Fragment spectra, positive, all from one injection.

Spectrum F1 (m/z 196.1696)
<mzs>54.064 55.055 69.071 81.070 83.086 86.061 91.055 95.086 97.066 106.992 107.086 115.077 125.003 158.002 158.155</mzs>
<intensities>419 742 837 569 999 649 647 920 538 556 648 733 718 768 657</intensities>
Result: Tentative composition C12H22NO+. It comes off at 613 s.
Assigned peaks: 55.055 C4H7+ loss of C8H15NO; 69.071 C5H9+ loss of C7H13NO; 81.070 C6H9+ loss of C6H13NO; 83.086 C6H11+ loss of C6H11NO; 86.061 C4H8NO+ loss of C8H14; 91.055 C7H7+ loss of C5H15NO; 95.086 C7H11+ loss of C5H11NO; 97.066 C6H9O+ loss of C6H13N; 107.086 C8H11+ loss of C4H11NO; 158.155 C9H20NO+ loss of C3H2

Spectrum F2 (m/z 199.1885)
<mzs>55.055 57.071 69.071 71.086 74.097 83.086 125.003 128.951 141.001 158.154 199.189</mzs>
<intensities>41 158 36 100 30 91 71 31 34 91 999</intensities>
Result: Ion formula C12H24NO+; adduct and structure open. The selected precursor is its M+1 isotope peak. It comes off at 613 s.

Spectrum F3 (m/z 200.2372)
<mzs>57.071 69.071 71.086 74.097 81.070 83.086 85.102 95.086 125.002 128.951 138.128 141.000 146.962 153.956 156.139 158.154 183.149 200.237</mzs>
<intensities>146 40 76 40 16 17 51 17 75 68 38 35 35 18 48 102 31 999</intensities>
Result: Ion formula C13H30N+; adduct and structure open. It comes off at 615 s.

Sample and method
Species named by the depositors: Water
Preparation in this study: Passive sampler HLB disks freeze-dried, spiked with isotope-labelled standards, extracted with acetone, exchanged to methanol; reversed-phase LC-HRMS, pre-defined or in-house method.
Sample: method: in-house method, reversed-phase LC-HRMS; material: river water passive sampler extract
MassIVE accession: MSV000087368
